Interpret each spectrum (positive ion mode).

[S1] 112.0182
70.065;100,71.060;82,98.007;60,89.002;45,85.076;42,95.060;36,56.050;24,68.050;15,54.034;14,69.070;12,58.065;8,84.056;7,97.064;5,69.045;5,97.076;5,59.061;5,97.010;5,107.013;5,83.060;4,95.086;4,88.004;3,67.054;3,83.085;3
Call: No annotation. Retention time: 9.0 min.

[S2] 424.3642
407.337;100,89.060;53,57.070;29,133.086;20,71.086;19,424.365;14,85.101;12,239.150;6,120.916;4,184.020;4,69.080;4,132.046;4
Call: Likely Laureth-5, CCCCCCCCCCCCOCCOCCOCCOCCOCCO or a close isomer (C22H46O6, [M+NH4]+). Confidence 0.75. Retention time: 8.3 min.
Assigned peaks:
57.070 C4H9+
71.086 C5H11+
85.101 C6H13+
407.337 C22H47O6+ (NH3 lost)
424.365 C22H50NO6+ precursor
Ranked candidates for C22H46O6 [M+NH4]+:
Laureth-5, CCCCCCCCCCCCOCCOCCOCCOCCOCCO 75%
other 25%

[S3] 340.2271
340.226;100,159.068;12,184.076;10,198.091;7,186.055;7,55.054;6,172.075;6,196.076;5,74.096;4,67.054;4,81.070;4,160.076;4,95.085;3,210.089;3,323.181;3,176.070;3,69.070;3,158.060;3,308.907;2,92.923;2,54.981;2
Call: Tentative formulas, best first: C22H30NO2+ 0.78. If right, neutral C22H29NO2, [M+H]+. Assuming C22H30NO2+: fragments: 198.091 C13H12NO+, 196.076 C13H10NO+, 186.055 C11H8NO2+, 184.076 C12H10NO+, 176.070 C10H10NO2+, 172.075 C11H10NO+, 160.076 C10H10NO+, 158.060 C10H8NO+, 95.085 C7H11+, 81.070 C6H9+, 74.096 C4H12N+, 69.070 C5H9+, 67.054 C5H7+, 55.054 C4H7+. Retention time: 7.4 min.

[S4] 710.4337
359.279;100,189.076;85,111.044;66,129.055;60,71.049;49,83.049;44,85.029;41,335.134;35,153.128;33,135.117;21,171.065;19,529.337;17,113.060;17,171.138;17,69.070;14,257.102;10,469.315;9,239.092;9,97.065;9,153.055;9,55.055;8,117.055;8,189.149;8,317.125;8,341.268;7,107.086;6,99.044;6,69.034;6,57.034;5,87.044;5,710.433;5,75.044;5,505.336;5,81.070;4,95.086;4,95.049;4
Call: Low-mass fragments fit 171.138 C10H19O2+, 171.065 C8H11O4+, 153.128 C10H17O+, 153.055 C8H9O3+, 135.117 C10H15+, 129.055 C6H9O3+, 117.055 C5H9O3+, 113.060 C6H9O2+, 111.044 C6H7O2+, 107.086 C8H11+, 99.044 C5H7O2+, 97.065 C6H9O+, 87.044 C4H7O2+, 85.029 C4H5O2+, 83.049 C5H7O+, 71.049 C4H7O+, 69.070 C5H9+, 69.034 C4H5O+, 57.034 C3H5O+, 55.055 C4H7+. Tentative formulas, best first: C34H64NO14+ 0.33. Retention time: 7.9 min.

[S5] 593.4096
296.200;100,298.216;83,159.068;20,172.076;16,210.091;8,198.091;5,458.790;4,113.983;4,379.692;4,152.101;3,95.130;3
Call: C38H54N2NaO2+; most likely C19H27NO as [2M+Na]+. No structure assigned. Likely class: Quinolines and derivatives. This ion alone may not settle the call. Confidence 0.81. Retention time: 6.9 min.
Assigned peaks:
159.068 C10H9NO+•
172.076 C11H10NO+
198.091 C13H12NO+
210.091 C14H12NO+
296.200 C20H26NO+
298.216 C20H28NO+

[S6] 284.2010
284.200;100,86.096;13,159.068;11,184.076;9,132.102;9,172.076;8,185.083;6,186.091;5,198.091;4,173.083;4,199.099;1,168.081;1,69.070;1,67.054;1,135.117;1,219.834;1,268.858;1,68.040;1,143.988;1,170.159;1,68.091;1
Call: Tentative formulas, best first: C19H26NO+ 0.85. If right, neutral C19H25NO, [M+H]+. Assuming C19H26NO+: peaks explained: 198.091 C13H12NO+, 186.091 C12H12NO+, 184.076 C12H10NO+, 172.076 C11H10NO+, 168.081 C12H10N+, 135.117 C10H15+, 86.096 C5H12N+, 69.070 C5H9+, 67.054 C5H7+. Retention time: 6.9 min.

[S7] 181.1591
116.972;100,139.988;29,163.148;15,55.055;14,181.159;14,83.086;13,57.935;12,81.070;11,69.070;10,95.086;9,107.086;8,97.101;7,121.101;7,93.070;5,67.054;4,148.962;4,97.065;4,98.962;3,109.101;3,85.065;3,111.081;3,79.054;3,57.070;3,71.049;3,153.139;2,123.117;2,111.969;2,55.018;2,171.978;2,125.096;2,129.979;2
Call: Composition C12H21O+; not identified further. Much of the strong signal is not assigned to this ion. Retention time: 8.2 min.

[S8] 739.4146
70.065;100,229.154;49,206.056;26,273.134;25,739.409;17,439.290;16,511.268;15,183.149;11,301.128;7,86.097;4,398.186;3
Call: Best ion formula, uncertain: C37H55N8O8+. Confidence 0.71. Retention time: 6.2 min.
Assigned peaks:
70.065 C4H8N+
86.097 C5H12N+
183.149 C10H19N2O+
206.056 C9H8N3O3+
229.154 C11H21N2O3+
301.128 C14H21O7+
511.268 C30H39O7+
739.409 C37H55N8O8+ precursor

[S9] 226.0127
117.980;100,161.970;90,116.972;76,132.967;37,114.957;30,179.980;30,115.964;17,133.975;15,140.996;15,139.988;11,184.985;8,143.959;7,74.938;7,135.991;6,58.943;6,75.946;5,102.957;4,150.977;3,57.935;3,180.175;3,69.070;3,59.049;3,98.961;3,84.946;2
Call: Likely inorganic or metal-containing ion. Confidence 0.80. Retention time: 8.3 min.

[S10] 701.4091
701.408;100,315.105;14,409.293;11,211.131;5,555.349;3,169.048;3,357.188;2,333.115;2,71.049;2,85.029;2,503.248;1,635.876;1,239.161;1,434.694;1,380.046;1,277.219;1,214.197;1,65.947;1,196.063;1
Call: [M+Na]+ of C34H62O13; a weak lead is CCCCCCCCCC(CC(=O)O)OC(=O)CC(CCCCCCC)OC1OC(C)C(O)C(O)C1OC1OC(C)C(O)C(O)C1O or something close to it. Likely class: Fatty Acyls. Confidence 0.52. Retention time: 8.2 min.
Assigned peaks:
71.049 C4H7O+
85.029 C4H5O2+
169.048 C6H10NaO4+
211.131 C10H20NaO3+
239.161 C12H24NaO3+
315.105 C12H20NaO8+
333.115 C12H22NaO9+
357.188 C16H30NaO7+
409.293 C22H42NaO5+
503.248 C24H39O11+ (C10H23NaO2 lost)
555.349 C28H52NaO9+ (C6H10O4 lost)
701.408 C34H62NaO13+ precursor
Ranked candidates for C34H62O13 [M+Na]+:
CCCCCCCCCC(CC(=O)O)OC(=O)CC(CCCCCCC)OC1OC(C)C(O)C(O)C1OC1OC(C)C(O)C(O)C1O 18%
CCCCCCCCCC(CC(=O)O)OC(=O)CC(CCCCCCC)OC1OC(C)C(O)C(O)C1(O)C1OC(C)C(O)C(O)C1O 3%
other 79%

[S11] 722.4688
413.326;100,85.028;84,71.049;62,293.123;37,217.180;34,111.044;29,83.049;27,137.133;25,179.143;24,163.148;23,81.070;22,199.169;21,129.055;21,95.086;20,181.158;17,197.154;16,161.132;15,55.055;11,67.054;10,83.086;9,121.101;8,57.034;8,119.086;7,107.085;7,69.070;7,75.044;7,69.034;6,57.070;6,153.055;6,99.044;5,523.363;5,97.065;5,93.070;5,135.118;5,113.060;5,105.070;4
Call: C36H68NO13+; most likely C36H64O13 as [M+NH4]+. No structure assigned. This scan alone may not settle the call. Confidence 0.93. Retention time: 8.4 min.
Assigned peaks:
55.055 C4H7+
57.034 C3H5O+
57.070 C4H9+
67.054 C5H7+
69.034 C4H5O+
69.070 C5H9+
71.049 C4H7O+
75.044 C3H7O2+
81.070 C6H9+
83.049 C5H7O+
83.086 C6H11+
85.028 C4H5O2+
93.070 C7H9+
95.086 C7H11+
97.065 C6H9O+
99.044 C5H7O2+
105.070 C8H9+
107.085 C8H11+
111.044 C6H7O2+
113.060 C6H9O2+
119.086 C9H11+
121.101 C9H13+
129.055 C6H9O3+
135.118 C10H15+
137.133 C10H17+
153.055 C8H9O3+
161.132 C12H17+
163.148 C12H19+
179.143 C12H19O+
181.158 C12H21O+
197.154 C12H21O2+
199.169 C12H23O2+
217.180 C12H25O3+
293.123 C12H21O8+
413.326 C24H45O5+

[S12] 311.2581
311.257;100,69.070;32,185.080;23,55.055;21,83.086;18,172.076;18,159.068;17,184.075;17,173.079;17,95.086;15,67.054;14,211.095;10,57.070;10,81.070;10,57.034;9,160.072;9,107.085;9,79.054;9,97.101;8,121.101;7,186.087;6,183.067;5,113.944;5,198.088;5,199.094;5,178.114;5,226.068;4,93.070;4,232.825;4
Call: Low-mass fragments fit 121.101 C9H13+, 107.085 C8H11+, 97.101 C7H13+, 95.086 C7H11+, 93.070 C7H9+, 83.086 C6H11+, 81.070 C6H9+, 79.054 C6H7+, 69.070 C5H9+, 67.054 C5H7+, 57.070 C4H9+, 57.034 C3H5O+, 55.055 C4H7+. Retention time: 7.2 min.

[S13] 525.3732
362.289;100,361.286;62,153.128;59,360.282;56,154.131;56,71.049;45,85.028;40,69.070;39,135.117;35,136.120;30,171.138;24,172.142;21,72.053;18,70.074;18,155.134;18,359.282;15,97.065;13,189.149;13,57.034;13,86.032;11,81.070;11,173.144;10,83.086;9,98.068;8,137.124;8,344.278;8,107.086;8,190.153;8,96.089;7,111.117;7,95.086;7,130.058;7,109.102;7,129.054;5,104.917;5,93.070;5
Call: Low-mass fragments fit 171.138 C10H19O2+, 153.128 C10H17O+, 135.117 C10H15+, 111.117 C8H15+, 97.065 C6H9O+, 95.086 C7H11+, 85.028 C4H5O2+, 83.086 C6H11+, 81.070 C6H9+, 71.049 C4H7O+, 69.070 C5H9+, 57.034 C3H5O+. Retention time: 7.9 min.

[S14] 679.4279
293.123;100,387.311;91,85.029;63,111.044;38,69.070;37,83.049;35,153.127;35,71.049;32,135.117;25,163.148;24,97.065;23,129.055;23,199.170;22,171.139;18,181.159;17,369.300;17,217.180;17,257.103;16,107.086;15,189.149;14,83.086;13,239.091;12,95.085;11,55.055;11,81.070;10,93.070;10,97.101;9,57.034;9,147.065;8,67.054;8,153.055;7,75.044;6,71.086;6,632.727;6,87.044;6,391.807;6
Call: [M+H]+ of C34H62O13; a weak lead is CCCCCCCCCC(CC(=O)OC(CCCCCCC)CC(=O)O)OC1OC(C)C(O)C(O)C1OC1OC(C)C(O)C(O)C1O or something close to it. Likely class: Fatty Acyls. Confidence 0.52. Retention time: 8.2 min.
Assigned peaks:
55.055 C4H7+
57.034 C3H5O+
67.054 C5H7+
69.070 C5H9+
71.049 C4H7O+
71.086 C5H11+
75.044 C3H7O2+
81.070 C6H9+
83.049 C5H7O+
83.086 C6H11+
85.029 C4H5O2+
87.044 C4H7O2+
93.070 C7H9+
95.085 C7H11+
97.065 C6H9O+
97.101 C7H13+
107.086 C8H11+
111.044 C6H7O2+
129.055 C6H9O3+
135.117 C10H15+
147.065 C6H11O4+
153.055 C8H9O3+
153.127 C10H17O+
163.148 C12H19+
171.139 C10H19O2+
181.159 C12H21O+
189.149 C10H21O3+
199.170 C12H23O2+
217.180 C12H25O3+
239.091 C12H15O5+
257.103 C12H17O6+
293.123 C12H21O8+
369.300 C22H41O4+
387.311 C22H43O5+
Ranked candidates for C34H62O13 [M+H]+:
CCCCCCCCCC(CC(=O)OC(CCCCCCC)CC(=O)O)OC1OC(C)C(O)C(O)C1OC1OC(C)C(O)C(O)C1O 11%
CCCCCCCCCC(CC(=O)O)OC(=O)CC(CCCCCCC)OC1OC(C)C(O)C(O)C1OC1OC(C)C(O)C(O)C1O 4%
other 85%

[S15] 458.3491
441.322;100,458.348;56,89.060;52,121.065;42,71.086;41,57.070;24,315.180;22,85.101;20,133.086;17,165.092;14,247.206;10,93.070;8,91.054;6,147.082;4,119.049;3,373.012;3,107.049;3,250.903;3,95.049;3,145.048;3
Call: [M+NH4]+ of C25H44O6; a weak lead is CCCCCCC(C)(C)c1ccc(OCCOCCOCCOCCOCCO)cc1 or something close to it. Likely class: Benzene and substituted derivatives. Confidence 0.52. Retention time: 8.0 min.
Assigned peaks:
57.070 C4H9+
71.086 C5H11+
85.101 C6H13+
91.054 C7H7+
93.070 C7H9+
121.065 C8H9O+
165.092 C10H13O2+
247.206 C17H27O+
315.180 C16H27O6+ (C9H21N lost)
441.322 C25H45O6+ (NH3 lost)
458.348 C25H48NO6+ precursor
Ranked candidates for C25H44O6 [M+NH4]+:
CCCCCCC(C)(C)c1ccc(OCCOCCOCCOCCOCCO)cc1 40%
CCCCCCCCCc1ccc(OCCOCCOCCOCCOCCO)cc1 12%
CCC(C)CCC(CC)c1ccc(OCCOCCOCCOCCOCCO)cc1 3%
other 45%

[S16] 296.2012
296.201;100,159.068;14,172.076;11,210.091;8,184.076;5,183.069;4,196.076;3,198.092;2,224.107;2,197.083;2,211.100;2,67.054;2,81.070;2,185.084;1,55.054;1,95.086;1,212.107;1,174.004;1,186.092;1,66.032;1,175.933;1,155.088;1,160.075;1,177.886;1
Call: Tentative formulas, best first: C20H26NO+ 0.85. If right, neutral C20H25NO, [M+H]+. Assuming C20H26NO+: fragments: 224.107 C15H14NO+, 212.107 C14H14NO+, 210.091 C14H12NO+, 198.092 C13H12NO+, 196.076 C13H10NO+, 186.092 C12H12NO+, 184.076 C12H10NO+, 172.076 C11H10NO+, 160.075 C10H10NO+, 95.086 C7H11+, 81.070 C6H9+, 67.054 C5H7+, 55.054 C4H7+. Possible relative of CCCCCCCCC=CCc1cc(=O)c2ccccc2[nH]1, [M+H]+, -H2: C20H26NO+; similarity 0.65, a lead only. Retention time: 6.9 min.

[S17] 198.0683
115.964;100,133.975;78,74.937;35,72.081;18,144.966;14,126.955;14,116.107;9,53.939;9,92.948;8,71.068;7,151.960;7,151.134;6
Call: Low-mass fragments fit 72.081 C4H10N+. Retention time: 6.3 min.

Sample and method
Sample origin: Pseudomonas aeruginosa
Instrument: Q Exactive
Preparation in this study: Overnight LB cultures extracted with ethyl acetate then methanol, methanol, or ethanol; Q Exactive with Vanquish UHPLC, C18 column, positive mode, water/acetonitrile with 0.1% formic acid, data-dependent MS/MS.
Material: culture
Medium: Lysogeny Broth (LB)
Extract: methanol
Health: cystic fibrosis clinical isolate
Strain: isolate VVP77
Project: P aeruginosa specialized metabolome
Accession: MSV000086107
